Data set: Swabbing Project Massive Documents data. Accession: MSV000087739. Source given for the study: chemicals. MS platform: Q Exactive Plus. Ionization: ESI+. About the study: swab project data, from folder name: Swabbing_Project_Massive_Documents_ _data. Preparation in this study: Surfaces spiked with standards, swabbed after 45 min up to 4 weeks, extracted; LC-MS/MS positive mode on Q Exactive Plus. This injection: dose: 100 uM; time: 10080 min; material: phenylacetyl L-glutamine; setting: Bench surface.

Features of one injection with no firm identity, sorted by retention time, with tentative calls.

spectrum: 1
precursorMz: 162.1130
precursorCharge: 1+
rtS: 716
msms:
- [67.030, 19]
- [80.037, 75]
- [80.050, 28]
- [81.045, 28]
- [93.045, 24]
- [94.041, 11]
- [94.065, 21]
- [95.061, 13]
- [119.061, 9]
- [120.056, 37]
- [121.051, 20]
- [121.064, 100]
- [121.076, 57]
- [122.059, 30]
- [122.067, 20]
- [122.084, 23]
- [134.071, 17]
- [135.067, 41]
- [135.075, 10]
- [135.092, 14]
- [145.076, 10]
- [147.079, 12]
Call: Composition C7H16NO3+; not identified further. A better scan would help confirm this. Some main peaks are unassigned, so the spectrum may be mixed.

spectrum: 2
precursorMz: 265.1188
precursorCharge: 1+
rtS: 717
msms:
- [59.061, 16, "C2H7N2+"]
- [83.061, 7, "C4H7N2+"]
- [85.077, 14, "C4H9N2+"]
- [95.061, 7, "C5H7N2+"]
- [109.077, 11, "C6H9N2+"]
- [110.072, 37]
- [111.092, 6, "C6H11N2+"]
- [112.088, 11]
- [124.087, 6]
- [125.083, 6]
- [135.067, 6, "C8H9NO+•"]
- [136.087, 8]
- [149.082, 7]
- [151.098, 7]
- [158.072, 7, "C11H10O+•"]
- [175.098, 6, "C11H13NO+•"]
- [185.083, 8, "C12H11NO+•"]
- [197.083, 6]
- [224.092, 17, "C11H14NO4+ (loss of C2H3N)"]
- [225.100, 14, "C11H15NO4+•"]
- [238.109, 15]
- [265.120, 100, "C13H17N2O4+ (precursor)"]
Call: Best ion formula, uncertain: C13H17N2O4+. A better scan would help confirm this.

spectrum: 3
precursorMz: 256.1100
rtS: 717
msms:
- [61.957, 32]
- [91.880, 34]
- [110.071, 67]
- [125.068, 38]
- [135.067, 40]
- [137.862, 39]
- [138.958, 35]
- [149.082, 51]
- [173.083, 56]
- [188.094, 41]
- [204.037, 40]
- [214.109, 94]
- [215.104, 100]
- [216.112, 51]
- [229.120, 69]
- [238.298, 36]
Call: Reads as inorganic or metal-containing ion. A better scan would help confirm this.
